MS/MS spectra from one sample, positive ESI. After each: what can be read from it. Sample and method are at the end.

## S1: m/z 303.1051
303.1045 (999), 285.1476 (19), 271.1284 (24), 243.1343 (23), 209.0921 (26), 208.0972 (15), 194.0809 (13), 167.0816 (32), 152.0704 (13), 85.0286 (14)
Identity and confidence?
Small ions: 167.0816 C8H11N2O2+, 85.0286 C4H5O2+. Elutes at 1.5 min.

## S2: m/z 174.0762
174.0760 (92, precursor), 156.0654 (69, C7H10NO3+ loss of H2O), 142.0498 (333, C6H8NO3+ loss of CH4O), 132.0655 (999, C5H10NO3+ loss of C2H2O), 128.0706 (138, C6H10NO2+ loss of CH2O2), 114.0552 (108, C5H8NO2+ loss of C2H4O2), 100.0397 (439, C4H6NO2+ loss of C3H6O2), 96.0448 (77, C5H6NO+ loss of C2H6O3), 88.0762 (31), 86.0606 (49, C4H8NO+ loss of C3H4O3)
Which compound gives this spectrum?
C7H12NO4+; most likely C7H11NO4 as [M+H]+. No structure assigned. Confidence 0.90. Elutes at 1.5 min.

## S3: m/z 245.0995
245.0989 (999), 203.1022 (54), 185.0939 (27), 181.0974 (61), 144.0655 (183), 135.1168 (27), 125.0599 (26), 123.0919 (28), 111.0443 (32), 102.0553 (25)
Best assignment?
Small ions: 123.0919 C7H11N2+, 102.0553 C4H8NO2+. Elutes at 1.5 min.

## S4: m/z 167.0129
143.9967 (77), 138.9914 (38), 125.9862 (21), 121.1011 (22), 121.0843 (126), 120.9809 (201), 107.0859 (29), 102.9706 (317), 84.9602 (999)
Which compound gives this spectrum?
Likely inorganic or metal-containing ion. Confidence 0.80. Elutes at 1.5 min.

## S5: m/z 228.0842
228.0837 (569, precursor), 210.1093 (45), 196.0580 (999, C7H11NNaO4+ loss of CH4O), 181.9505 (45), 168.1377 (51), 168.0648 (51), 163.9401 (48), 115.0867 (47), 109.1016 (46), 95.0860 (58, C7H11+)
Annotation?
C8H15NNaO5+; most likely C8H15NO5 as [M+Na]+. No structure assigned. Confidence 0.79. Elutes at 1.5 min.

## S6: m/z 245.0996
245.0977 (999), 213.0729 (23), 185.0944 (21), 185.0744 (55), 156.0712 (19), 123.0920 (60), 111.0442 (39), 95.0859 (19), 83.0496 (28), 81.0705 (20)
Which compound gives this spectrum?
Losses from the precursor: CH4O to 213.0729. Small ions: 123.0920 C7H11N2+, 95.0859 C7H11+, 83.0496 C5H7O+, 81.0705 C6H9+. Elutes at 1.6 min.

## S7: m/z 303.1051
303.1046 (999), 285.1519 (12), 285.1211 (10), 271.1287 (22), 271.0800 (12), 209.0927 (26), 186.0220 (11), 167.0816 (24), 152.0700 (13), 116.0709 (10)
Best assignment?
Losses from the precursor: CH4O to 271.0800. Small ions: 167.0816 C8H11N2O2+, 116.0709 C5H10NO2+. Elutes at 1.6 min.

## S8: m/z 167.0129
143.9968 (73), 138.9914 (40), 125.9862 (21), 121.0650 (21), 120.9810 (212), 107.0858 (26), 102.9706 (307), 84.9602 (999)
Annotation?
Likely inorganic or metal-containing ion. Confidence 0.80. Elutes at 1.6 min.

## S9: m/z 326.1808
309.1082 (438), 308.1860 (285), 308.1507 (305), 308.1148 (623), 249.0963 (285), 231.0856 (328), 194.1036 (999, C7H16NO5+), 139.0390 (320, C7H7O3+), 127.0391 (482, C6H7O3+), 111.0444 (274, C6H7O2+)
What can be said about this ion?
Ion formula probably C13H28NO8+. This spectrum alone may not be enough to confirm it. Confidence 0.71. Elutes at 1.7 min.

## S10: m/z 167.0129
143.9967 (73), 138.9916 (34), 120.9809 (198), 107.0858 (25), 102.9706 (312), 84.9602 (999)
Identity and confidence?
Likely inorganic or metal-containing ion. Confidence 0.80. Elutes at 1.7 min.

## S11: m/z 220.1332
220.1329 (999, precursor), 188.0918 (60), 170.0811 (260), 128.0707 (145, C6H10NO2+ loss of C7H8), 126.0551 (78, C6H8NO2+ loss of C7H10), 113.0600 (83, C6H9O2+), 111.0443 (125, C6H7O2+), 110.0603 (43, C6H8NO+), 84.0441 (55, C4H6NO+), 83.0488 (58, C5H7O+)
Which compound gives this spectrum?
C13H18NO2+; most likely C13H17NO2 as [M+H]+. No structure assigned. Confidence 0.77. Elutes at 1.7 min.

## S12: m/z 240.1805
195.1226 (999, C8H19O5+ loss of C2H7N), 177.1121 (64, C8H17O4+ loss of C2H9NO), 151.0964 (50, C6H15O4+ loss of C4H11NO), 133.0859 (296), 107.0706 (58, C4H11O3+), 89.0602 (469, C4H9O2+)
Best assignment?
Likely 3,6,9,12-Tetraoxatetradecan-1-ol, CCOCCOCCOCCOCCO (C10H22O5, [M+NH4]+). Likely class: Organooxygen compounds. Confidence 0.73. Elutes at 1.8 min.
Structure candidates for C10H22O5 [M+NH4]+, most likely first: 73% 3,6,9,12-Tetraoxatetradecan-1-ol, CCOCCOCCOCCOCCO; 27% other

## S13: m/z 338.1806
320.1180 (114), 306.1544 (999), 288.1431 (160), 274.1290 (119, C12H20NO6+ loss of C2H8O2), 160.0968 (120, C7H14NO3+), 146.0813 (201, C6H12NO3+), 144.1018 (132, C7H14NO2+), 130.0863 (371, C6H12NO2+), 88.0763 (136, C4H10NO+), 87.0446 (128, C4H7O2+)
Identity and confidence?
C14H28NO8+; most likely C14H27NO8 as [M+H]+. No structure assigned. Likely class: Organooxygen compounds. Confidence 0.98. Elutes at 1.8 min.

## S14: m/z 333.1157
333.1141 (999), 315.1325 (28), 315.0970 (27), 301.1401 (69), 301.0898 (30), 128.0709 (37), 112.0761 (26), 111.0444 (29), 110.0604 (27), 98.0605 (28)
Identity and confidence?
Losses from the precursor: CH4O to 301.0898. Small ions: 128.0709 C6H10NO2+, 112.0761 C6H10NO+, 111.0444 C6H7O2+, 110.0604 C6H8NO+, 98.0605 C5H8NO+. Elutes at 1.8 min.

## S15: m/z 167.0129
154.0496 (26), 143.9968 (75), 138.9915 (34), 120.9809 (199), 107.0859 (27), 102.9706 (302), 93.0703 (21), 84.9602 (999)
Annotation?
Likely inorganic or metal-containing ion. Confidence 0.80. Elutes at 1.8 min.

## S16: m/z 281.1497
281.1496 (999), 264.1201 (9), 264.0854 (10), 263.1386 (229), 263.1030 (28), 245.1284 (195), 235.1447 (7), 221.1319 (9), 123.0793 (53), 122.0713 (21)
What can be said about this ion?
Ion formula C14H21N2O4+; adduct and structure open. Elutes at 1.8 min.

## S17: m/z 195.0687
163.0419 (44, C6H11O3S+ loss of CH4O), 151.0964 (46, C6H15O4+ loss of CS), 133.0859 (269, C6H13O3+ loss of CH2OS), 131.0703 (486, C6H11O3+ loss of CH4OS), 121.0496 (44, C4H9O4+ loss of C3H6S), 107.0705 (71, C4H11O3+ loss of C3H4OS), 103.0393 (73, C4H7O3+ loss of C3H8OS), 89.0602 (999, C4H9O2+), 89.0238 (156, C3H5O3+), 75.0447 (138, C3H7O2+)
Annotation?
C7H15O4S+; most likely C7H14O4S as [M+H]+. No structure assigned. Confidence 0.75. Elutes at 1.8 min.

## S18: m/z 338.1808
320.1183 (127), 306.1544 (999), 288.1442 (186, C13H22NO6+ loss of CH6O2), 204.1230 (91, C9H18NO4+), 160.0966 (136, C7H14NO3+), 146.0812 (213, C6H12NO3+), 130.0864 (413, C6H12NO2+), 98.0605 (150, C5H8NO+), 87.0447 (161, C4H7O2+), 84.0450 (118, C4H6NO+)
What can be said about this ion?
C14H28NO8+; most likely C14H27NO8 as [M+H]+. No structure assigned. Likely class: Organooxygen compounds. Confidence 0.97. Elutes at 1.9 min.

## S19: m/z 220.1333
220.1329 (999, precursor), 202.0856 (23), 188.0916 (22), 170.0811 (59), 128.0707 (37, C6H10NO2+ loss of C7H8), 126.0551 (23, C6H8NO2+ loss of C7H10), 118.0865 (28, C5H12NO2+), 113.0600 (122, C6H9O2+), 111.0444 (26, C6H7O2+), 84.0449 (21, C4H6NO+)
Annotation?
C13H18NO2+; most likely C13H17NO2 as [M+H]+. No structure assigned. Confidence 0.77. Elutes at 1.9 min.

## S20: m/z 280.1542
280.1545 (999, precursor), 263.1027 (12), 262.1798 (13), 262.1443 (28, C15H20NO3+ loss of H2O), 262.1081 (29), 234.1485 (16, C14H20NO2+ loss of CH2O2), 220.1326 (20), 182.1175 (24, C10H16NO2+ loss of C5H6O2), 178.0855 (17), 148.1120 (12, C10H14N+)
What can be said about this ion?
Ion formula C15H22NO4+; adduct and structure open. Confidence 0.95. Elutes at 1.9 min.

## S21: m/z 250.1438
250.1440 (999, precursor), 232.1327 (42), 232.0966 (46), 218.1026 (15), 206.1166 (12), 204.1012 (20), 190.1218 (17), 176.1068 (29, C11H14NO+ loss of C3H6O2), 126.0551 (14, C6H8NO2+), 111.0443 (14, C6H7O2+)
What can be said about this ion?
Ion formula C14H20NO3+; adduct and structure open. Confidence 1.00. Elutes at 1.9 min.

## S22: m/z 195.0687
195.0687 (49, precursor), 163.0422 (81, C6H11O3S+ loss of CH4O), 135.0474 (71, C5H11O2S+ loss of C2H4O2), 131.0703 (999, C6H11O3+ loss of CH4OS), 121.0497 (91, C4H9O4+ loss of C3H6S), 103.0393 (141, C4H7O3+ loss of C3H8OS), 89.0602 (69, C4H9O2+), 89.0238 (325, C3H5O3+), 75.0448 (289, C3H7O2+)
Which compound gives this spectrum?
C7H15O4S+; most likely C7H14O4S as [M+H]+. No structure assigned. Confidence 0.83. Elutes at 1.9 min.

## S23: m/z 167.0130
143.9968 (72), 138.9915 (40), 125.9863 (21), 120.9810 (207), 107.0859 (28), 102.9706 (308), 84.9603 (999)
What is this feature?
Likely inorganic or metal-containing ion. Confidence 0.80. Elutes at 1.9 min.

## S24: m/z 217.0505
217.0502 (670, precursor), 189.0686 (66), 173.1073 (42), 173.0815 (72), 155.0700 (62), 153.0522 (999, C6H10NaO3+ loss of CH4OS), 129.0548 (43, C6H9O3+ loss of CH5NaOS), 126.0289 (43), 124.0495 (42), 111.0443 (89, C6H7O2+)
What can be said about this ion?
C7H14NaO4S+; most likely C7H14O4S as [M+Na]+. No structure assigned. This ion alone may not settle the call. Confidence 0.77. Elutes at 2.0 min.

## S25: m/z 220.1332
220.1328 (999, precursor), 202.1221 (22), 202.0862 (51), 188.0916 (23), 174.0911 (26, C11H12NO+ loss of C2H6O), 170.0810 (33), 128.0708 (27, C6H10NO2+ loss of C7H8), 126.0549 (21, C6H8NO2+ loss of C7H10), 111.0442 (20, C6H7O2+), 84.0451 (17, C4H6NO+)
Best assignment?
Ion formula C13H18NO2+; adduct and structure open. Confidence 1.00. Elutes at 2.0 min.

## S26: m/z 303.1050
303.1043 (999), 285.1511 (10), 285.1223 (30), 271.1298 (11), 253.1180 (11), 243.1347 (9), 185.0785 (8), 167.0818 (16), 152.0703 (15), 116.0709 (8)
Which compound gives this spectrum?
Small ions: 167.0818 C8H11N2O2+, 116.0709 C5H10NO2+. Elutes at 2.0 min.

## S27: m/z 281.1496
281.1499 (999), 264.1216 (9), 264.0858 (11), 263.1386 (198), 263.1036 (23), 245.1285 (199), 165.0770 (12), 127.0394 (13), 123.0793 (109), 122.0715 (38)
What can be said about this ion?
Ion formula C14H21N2O4+; adduct and structure open. Elutes at 2.0 min.

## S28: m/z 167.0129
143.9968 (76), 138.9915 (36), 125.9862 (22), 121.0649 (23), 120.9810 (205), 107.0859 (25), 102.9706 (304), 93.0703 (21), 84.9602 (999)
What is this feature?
Likely inorganic or metal-containing ion. Confidence 0.80. Elutes at 2.0 min.

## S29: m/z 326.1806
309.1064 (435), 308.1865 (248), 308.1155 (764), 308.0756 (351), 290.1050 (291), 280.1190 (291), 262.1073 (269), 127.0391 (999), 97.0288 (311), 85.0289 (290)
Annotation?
Small ions: 97.0288 C5H5O2+, 85.0289 C4H5O2+. Elutes at 2.0 min.

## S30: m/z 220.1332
220.1329 (999, precursor), 202.1221 (24), 202.0860 (44), 188.0919 (19), 174.0908 (18, C11H12NO+ loss of C2H6O), 170.0811 (41), 146.0811 (18), 128.0707 (43, C6H10NO2+ loss of C7H8), 111.0444 (40, C6H7O2+), 96.0448 (17, C5H6NO+)
Which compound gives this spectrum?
C13H18NO2+; most likely C13H17NO2 as [M+H]+. No structure assigned. Confidence 0.75. Elutes at 2.1 min.

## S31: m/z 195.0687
195.0684 (52, precursor), 163.0421 (81, C6H11O3S+ loss of CH4O), 135.0473 (73, C5H11O2S+ loss of C2H4O2), 131.0702 (999, C6H11O3+ loss of CH4OS), 121.0496 (87, C4H9O4+ loss of C3H6S), 103.0393 (145, C4H7O3+ loss of C3H8OS), 89.0238 (320, C3H5O3+), 75.0447 (280, C3H7O2+)
What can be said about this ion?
C7H15O4S+; most likely C7H14O4S as [M+H]+. No structure assigned. Confidence 0.83. Elutes at 2.1 min.

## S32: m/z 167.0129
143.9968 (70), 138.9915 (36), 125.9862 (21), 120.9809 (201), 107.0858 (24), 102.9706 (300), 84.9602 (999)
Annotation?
Likely inorganic or metal-containing ion. Confidence 0.80. Elutes at 2.1 min.

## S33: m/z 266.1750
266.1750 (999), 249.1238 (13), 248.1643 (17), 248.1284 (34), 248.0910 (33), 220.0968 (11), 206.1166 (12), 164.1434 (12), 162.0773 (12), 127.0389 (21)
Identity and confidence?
Ion formula C15H24NO3+; adduct and structure open. Elutes at 2.2 min.

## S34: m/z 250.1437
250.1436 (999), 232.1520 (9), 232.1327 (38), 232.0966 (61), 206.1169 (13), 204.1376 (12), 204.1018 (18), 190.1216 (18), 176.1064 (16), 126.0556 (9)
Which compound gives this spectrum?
Ion formula probably C14H20NO3+. This spectrum alone may not be enough to confirm it. Elutes at 2.2 min.

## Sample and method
Study organism: Microbiota
Mass spectrometer: Q Exactive
Material: coral reef dissolved organic matter
Method: Q Exactive
Study: 190325 TX CU18 MCSMAC MeOH H20 FA
Keywords: DOM, Coral Reef
